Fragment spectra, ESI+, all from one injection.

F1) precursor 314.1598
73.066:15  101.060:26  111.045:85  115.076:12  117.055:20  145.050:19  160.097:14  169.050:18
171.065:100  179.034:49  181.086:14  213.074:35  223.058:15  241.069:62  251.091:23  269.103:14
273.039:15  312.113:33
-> Likely formula C15H20O6 ([M+NH4]+, ion C15H24NO6+). tR 279 s.

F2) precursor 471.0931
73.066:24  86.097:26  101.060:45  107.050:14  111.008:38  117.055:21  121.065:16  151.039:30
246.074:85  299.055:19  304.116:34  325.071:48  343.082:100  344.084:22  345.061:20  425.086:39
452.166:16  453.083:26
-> Neutral losses: H2O to 453.083. Fragments with one fitting formula: 111.008 C5H3O3+, 101.060 C5H9O2+, 86.097 C5H12N+. Commonly read as 86.097 (leucine or isoleucine immonium), though other structures fit. tR 281 s.

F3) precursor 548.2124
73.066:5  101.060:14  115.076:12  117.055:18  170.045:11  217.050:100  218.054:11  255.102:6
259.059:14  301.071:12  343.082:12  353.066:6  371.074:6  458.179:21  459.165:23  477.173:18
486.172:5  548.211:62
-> Fragments with one fitting formula: 117.055 C5H9O3+, 101.060 C5H9O2+, 73.066 C4H9O+. tR 285 s.

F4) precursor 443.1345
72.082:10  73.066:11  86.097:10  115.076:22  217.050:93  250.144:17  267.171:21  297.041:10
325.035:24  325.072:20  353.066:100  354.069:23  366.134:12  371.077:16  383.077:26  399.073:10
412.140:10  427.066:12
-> Fragments with one fitting formula: 115.076 C6H11O2+, 86.097 C5H12N+. tR 289 s.

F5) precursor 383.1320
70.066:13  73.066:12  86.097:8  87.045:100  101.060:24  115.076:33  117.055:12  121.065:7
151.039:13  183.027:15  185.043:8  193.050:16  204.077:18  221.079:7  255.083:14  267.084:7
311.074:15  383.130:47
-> Fragments with one fitting formula: 115.076 C6H11O2+, 101.060 C5H9O2+, 87.045 C4H7O2+. tR 290 s.

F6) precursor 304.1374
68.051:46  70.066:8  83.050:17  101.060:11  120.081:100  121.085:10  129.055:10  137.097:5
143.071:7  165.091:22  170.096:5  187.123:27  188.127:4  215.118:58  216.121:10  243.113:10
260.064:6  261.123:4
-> Likely formula C16H18N2O4 ([M+H]+, ion C16H19N2O4+). Likely class: Carboxylic acids and derivatives. What was isolated is the M+1 isotope of that ion. tR 290 s.

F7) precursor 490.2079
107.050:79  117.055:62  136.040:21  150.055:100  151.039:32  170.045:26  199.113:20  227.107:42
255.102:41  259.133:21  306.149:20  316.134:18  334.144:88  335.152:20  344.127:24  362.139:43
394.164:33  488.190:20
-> Tentative formulas, best first: C26H36NO4S2+ (96% of fragment height). Fragments with one fitting formula: 117.055 C5H9O3+, 107.050 C7H7O+. tR 292 s.

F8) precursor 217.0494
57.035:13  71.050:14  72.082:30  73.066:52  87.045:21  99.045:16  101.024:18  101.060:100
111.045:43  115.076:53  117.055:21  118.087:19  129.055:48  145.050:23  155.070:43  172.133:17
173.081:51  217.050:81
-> Fragments with one fitting formula: 129.055 C6H9O3+, 111.045 C6H7O2+, 73.066 C4H9O+. tR 292 s.

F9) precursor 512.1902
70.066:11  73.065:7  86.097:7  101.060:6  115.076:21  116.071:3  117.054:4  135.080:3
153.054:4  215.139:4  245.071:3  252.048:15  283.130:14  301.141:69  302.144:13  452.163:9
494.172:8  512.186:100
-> Fragments with one fitting formula: 115.076 C6H11O2+, 86.097 C5H12N+, 70.066 C4H8N+. Commonly read as 70.066 (proline immonium), though other structures fit. tR 293 s.

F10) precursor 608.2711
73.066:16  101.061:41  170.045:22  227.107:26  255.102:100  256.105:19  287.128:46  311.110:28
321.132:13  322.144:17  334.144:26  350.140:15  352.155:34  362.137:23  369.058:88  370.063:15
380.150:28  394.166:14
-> Fragments with one fitting formula: 101.061 C5H9O2+. tR 294 s.

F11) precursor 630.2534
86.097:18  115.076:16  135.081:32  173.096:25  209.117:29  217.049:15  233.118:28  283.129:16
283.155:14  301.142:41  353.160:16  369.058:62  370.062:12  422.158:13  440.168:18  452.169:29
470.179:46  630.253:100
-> Fragments with one fitting formula: 135.081 C9H11O+, 115.076 C6H11O2+, 86.097 C5H12N+. Commonly read as 86.097 (leucine or isoleucine immonium), though other structures fit. tR 295 s.

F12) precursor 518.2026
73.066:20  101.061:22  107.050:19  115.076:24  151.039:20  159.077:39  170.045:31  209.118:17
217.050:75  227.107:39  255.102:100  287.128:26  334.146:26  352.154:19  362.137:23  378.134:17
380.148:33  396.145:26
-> Tentative formulas, best first: C26H32NO10+ (94% of fragment height). Fragments with one fitting formula: 115.076 C6H11O2+, 101.061 C5H9O2+. tR 298 s.

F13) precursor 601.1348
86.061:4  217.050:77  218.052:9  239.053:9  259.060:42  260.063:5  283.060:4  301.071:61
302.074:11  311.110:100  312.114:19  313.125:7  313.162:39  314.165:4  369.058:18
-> Ion formula C32H25O12+; adduct and structure open. This scan alone may not settle the call. tR 299 s.

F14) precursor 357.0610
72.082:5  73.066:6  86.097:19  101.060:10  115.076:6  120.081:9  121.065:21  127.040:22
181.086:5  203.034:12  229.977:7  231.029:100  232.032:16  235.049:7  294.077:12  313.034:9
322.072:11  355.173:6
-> Tentative formulas, best first: C10H19N2O8P2+ (82% of fragment height). Fragments with one fitting formula: 127.040 C6H7O3+, 121.065 C8H9O+, 86.097 C5H12N+. Commonly read as 86.097 (leucine or isoleucine immonium), though other structures fit. tR 302 s.

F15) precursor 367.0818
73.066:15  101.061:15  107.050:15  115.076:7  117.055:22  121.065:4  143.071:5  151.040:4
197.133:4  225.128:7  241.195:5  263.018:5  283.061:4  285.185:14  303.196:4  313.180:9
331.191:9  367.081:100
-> Tentative formulas, best first: C20H15O7+ (54% of fragment height). Fragments with one fitting formula: 117.055 C5H9O3+, 101.061 C5H9O2+, 73.066 C4H9O+. tR 303 s.

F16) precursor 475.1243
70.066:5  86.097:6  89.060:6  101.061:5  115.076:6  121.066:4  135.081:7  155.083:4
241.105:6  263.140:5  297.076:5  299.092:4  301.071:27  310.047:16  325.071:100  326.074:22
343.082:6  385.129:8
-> Ion formula probably C23H23O11+. tR 303 s.

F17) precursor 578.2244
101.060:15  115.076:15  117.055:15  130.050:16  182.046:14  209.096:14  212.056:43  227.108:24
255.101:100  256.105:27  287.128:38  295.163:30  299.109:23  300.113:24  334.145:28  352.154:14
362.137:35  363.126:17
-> Fragments with one fitting formula: 130.050 C5H8NO3+, 117.055 C5H9O3+, 101.060 C5H9O2+. tR 307 s.

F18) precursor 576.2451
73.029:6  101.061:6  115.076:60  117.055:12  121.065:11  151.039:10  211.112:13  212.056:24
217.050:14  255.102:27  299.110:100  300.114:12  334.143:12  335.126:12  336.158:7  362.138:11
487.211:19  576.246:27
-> Fragments with one fitting formula: 121.065 C8H9O+, 117.055 C5H9O3+, 115.076 C6H11O2+. tR 310 s.

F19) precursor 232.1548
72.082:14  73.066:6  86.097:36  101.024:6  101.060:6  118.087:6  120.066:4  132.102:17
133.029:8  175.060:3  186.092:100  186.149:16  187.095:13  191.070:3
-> Ion formula C11H22NO4+; adduct and structure open. Some main peaks are unassigned, so the spectrum may be mixed. tR 312 s.

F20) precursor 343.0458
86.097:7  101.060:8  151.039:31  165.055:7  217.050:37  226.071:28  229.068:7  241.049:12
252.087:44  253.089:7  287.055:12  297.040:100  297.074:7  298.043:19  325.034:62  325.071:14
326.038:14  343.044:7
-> Reads as metal adduct ion. tR 312 s.

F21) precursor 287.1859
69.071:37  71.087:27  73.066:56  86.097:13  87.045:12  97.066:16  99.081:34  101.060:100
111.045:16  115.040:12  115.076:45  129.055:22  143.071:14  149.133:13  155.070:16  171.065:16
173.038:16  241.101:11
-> Fragments with one fitting formula: 115.076 C6H11O2+, 101.060 C5H9O2+, 73.066 C4H9O+. tR 319 s.

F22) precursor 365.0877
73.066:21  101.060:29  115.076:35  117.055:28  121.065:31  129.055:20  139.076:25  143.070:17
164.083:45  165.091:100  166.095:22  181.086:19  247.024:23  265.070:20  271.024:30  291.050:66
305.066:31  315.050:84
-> Tentative formulas, best first: C17H17O9+ (92% of fragment height). If right, neutral C17H16O9, [M+H]+. Fragments with one fitting formula: 121.065 C8H9O+, 115.076 C6H11O2+, 101.060 C5H9O2+. tR 319 s.

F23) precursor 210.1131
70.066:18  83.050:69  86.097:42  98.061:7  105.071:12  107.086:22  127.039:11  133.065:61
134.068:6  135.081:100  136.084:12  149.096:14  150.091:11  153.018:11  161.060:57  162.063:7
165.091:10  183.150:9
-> Ion formula probably C11H16NO3+. The call may need more than this one scan. tR 319 s.

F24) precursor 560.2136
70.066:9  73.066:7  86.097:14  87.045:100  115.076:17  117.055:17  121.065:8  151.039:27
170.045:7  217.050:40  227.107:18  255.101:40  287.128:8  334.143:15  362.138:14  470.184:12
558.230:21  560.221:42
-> Fragments with one fitting formula: 117.055 C5H9O3+, 115.076 C6H11O2+, 87.045 C4H7O2+. tR 321 s.

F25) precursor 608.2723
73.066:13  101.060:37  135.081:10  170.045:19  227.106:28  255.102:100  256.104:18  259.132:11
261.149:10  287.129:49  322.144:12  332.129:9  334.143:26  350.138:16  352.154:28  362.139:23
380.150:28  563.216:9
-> Fragments with one fitting formula: 135.081 C9H11O+, 101.060 C5H9O2+, 73.066 C4H9O+. tR 323 s.

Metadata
Source: Fusarium fujikuroi
Acquired on: Q Exactive
Treatment: conditioned medium of R. solanacearum ΔrmyA mutant (no ralsolamycin)
Material: culture extract
Medium: low-nitrogen ICI medium (6 mM NH4NO3)
Study: Fusarium
